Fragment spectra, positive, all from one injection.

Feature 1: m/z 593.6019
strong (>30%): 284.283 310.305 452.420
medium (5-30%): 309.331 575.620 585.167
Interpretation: Best ion formula, uncertain: C38H77N2O2+. This scan alone may not settle the call. Much of the strong signal is not assigned to this ion. It comes off at 40.7 min.

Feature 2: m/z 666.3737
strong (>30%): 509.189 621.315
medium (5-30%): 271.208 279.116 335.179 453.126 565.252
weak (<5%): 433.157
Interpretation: Mass differences fit C2H7N to 621.315. Ranked ion formulas (unconfirmed): C29H57NNaO14+ (score 0.09, explains 100%). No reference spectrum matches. It comes off at 41.0 min.

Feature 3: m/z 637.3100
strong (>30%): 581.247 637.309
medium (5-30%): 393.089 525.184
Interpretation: Mass differences fit C4H8 to 581.247. Ranked ion formulas (unconfirmed): C33H49O10S+ (score 0.18, explains 94%). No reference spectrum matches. It comes off at 41.0 min.

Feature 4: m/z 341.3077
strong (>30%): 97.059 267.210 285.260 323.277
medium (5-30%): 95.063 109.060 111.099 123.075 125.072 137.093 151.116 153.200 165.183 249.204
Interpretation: Best ion formula, uncertain: C21H41O3+. Much of the strong signal is not assigned to this ion. It comes off at 41.0 min.

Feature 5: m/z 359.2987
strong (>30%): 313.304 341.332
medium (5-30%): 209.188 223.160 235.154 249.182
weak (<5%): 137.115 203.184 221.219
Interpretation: Composition C24H39O2+; not identified further. This scan alone may not settle the call. Much of the strong signal is not assigned to this ion. It comes off at 41.2 min.

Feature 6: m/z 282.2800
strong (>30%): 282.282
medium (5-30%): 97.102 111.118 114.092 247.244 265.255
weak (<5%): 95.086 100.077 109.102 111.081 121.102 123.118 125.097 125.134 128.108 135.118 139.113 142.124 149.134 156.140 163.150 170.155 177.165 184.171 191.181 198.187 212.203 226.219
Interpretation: Tentatively the lipid FA 18:1 amide (C18H35NO, [M+H]+). It comes off at 41.2 min.
Peak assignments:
95.086: C7H11+
97.102: C7H13+
100.077: C5H10NO+
109.102: C8H13+
111.081: C7H11O+
111.118: C8H15+
114.092: C6H12NO+
121.102: C9H13+
123.118: C9H15+
125.097: C8H13O+
125.134: C9H17+
128.108: C7H14NO+
135.118: C10H15+
139.113: C9H15O+
142.124: C8H16NO+
149.134: C11H17+
156.140: C9H18NO+
170.155: C10H20NO+
184.171: C11H22NO+ loss of C7H14
198.187: C12H24NO+ loss of C6H12
212.203: C13H26NO+ loss of C5H10
226.219: C14H28NO+ loss of C4H8
247.244: C18H31+ loss of H2O + NH3
265.255: C18H33O+ loss of NH3
282.282: precursor

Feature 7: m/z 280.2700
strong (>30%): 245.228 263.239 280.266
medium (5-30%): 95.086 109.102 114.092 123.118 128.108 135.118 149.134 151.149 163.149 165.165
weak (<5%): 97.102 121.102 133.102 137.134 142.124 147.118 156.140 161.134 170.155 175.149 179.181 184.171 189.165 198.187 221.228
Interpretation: No formula scored well. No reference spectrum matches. It comes off at 41.2 min.

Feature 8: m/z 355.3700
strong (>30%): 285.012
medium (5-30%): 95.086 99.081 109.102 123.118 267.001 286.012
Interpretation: Reads as siloxane background ion. It comes off at 41.4 min.

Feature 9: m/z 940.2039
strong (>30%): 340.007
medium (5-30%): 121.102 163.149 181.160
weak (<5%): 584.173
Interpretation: Low-mass fragments fit 163.149 C12H19+, 121.102 C9H13+. No formula scored well. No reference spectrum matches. It comes off at 41.4 min.

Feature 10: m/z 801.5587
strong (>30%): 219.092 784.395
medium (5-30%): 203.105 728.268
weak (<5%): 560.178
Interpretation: Best ion formula, uncertain: C48H73N4O6+. This ion alone may not settle the call. It comes off at 41.4 min.

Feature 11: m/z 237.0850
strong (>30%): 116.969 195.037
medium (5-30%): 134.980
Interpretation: Likely calcium adduct ion: CaC8H21O3S+. It comes off at 41.6 min.

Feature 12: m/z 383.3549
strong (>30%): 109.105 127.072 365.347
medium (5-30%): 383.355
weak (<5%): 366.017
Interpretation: Best ion formula, uncertain: C24H47O3+. This scan alone may not settle the call. Much of the strong signal is not assigned to this ion. It comes off at 41.7 min.

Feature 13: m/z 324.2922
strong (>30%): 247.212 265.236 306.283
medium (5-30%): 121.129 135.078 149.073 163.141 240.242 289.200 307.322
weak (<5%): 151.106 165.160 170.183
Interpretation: Composition C20H38NO2+; not identified further. Much of the strong signal is not assigned to this ion. It comes off at 41.7 min.

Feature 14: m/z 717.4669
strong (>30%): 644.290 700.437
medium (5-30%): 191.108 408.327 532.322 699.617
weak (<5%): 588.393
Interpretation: [M+NH4]+ of C42H57N3O6; best candidate, uncertain: Antioxidant TH-1790, Cc1cc(C(C)(C)C)c(O)c(C)c1Cn1c(=O)n(Cc2c(C)cc(C(C)(C)C)c(O)c2C)c(=O)n(Cc2c(C)cc(C(C)(C)C)c(O)c2C)c1=O. This scan alone may not settle the call. It comes off at 41.9 min.
Peak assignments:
191.108: C12H15O2+
532.322: C32H42N3O4+
700.437: C42H58N3O6+ loss of NH3
Structure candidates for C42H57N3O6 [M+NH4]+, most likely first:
55% Antioxidant TH-1790, Cc1cc(C(C)(C)C)c(O)c(C)c1Cn1c(=O)n(Cc2c(C)cc(C(C)(C)C)c(O)c2C)c(=O)n(Cc2c(C)cc(C(C)(C)C)c(O)c2C)c1=O
45% other

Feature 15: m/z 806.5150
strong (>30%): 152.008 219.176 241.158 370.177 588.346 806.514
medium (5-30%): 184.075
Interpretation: [M+Na]+ of C48H69N3O6; a weak lead is CC(C)Cc1cc(Cn2c(=O)n(Cc3cc(CC(C)C)c(O)c(C(C)(C)C)c3)c(=O)n(Cc3cc(CC(C)C)c(O)c(C(C)(C)C)c3)c2=O)cc(C(C)(C)C)c1O or something close to it. Likely class: Benzene and substituted derivatives. It comes off at 41.9 min.
Peak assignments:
152.008: C3H3N3NaO3+
184.075: C10H11NNaO+
219.176: C15H23O+
241.158: C15H22NaO+
370.177: C18H25N3NaO4+
588.346: C33H47N3NaO5+
806.514: precursor
Structure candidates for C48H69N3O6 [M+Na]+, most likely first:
30% Irganox 3114, CC(C)(C)c1cc(Cn2c(=O)n(Cc3cc(C(C)(C)C)c(O)c(C(C)(C)C)c3)c(=O)n(Cc3cc(C(C)(C)C)c(O)c(C(C)(C)C)c3)c2=O)cc(C(C)(C)C)c1O
3% CC(C)Cc1cc(Cn2c(=O)n(Cc3cc(CC(C)C)c(O)c(C(C)(C)C)c3)c(=O)n(Cc3cc(CC(C)C)c(O)c(C(C)(C)C)c3)c2=O)cc(C(C)(C)C)c1O
67% other

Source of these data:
Sample origin: Mus musculus
Acquired on: LTQ Orbitrap Velos
Study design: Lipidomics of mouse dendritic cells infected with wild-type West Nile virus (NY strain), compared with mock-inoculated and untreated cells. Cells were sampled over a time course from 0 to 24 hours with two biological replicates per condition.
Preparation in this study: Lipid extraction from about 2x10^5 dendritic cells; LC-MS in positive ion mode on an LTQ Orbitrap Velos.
Sample: treatment: mock inoculum; method: lipidomics, positive mode, LTQ Orbitrap Velos; material: dendritic cells; time: 12 h
Study: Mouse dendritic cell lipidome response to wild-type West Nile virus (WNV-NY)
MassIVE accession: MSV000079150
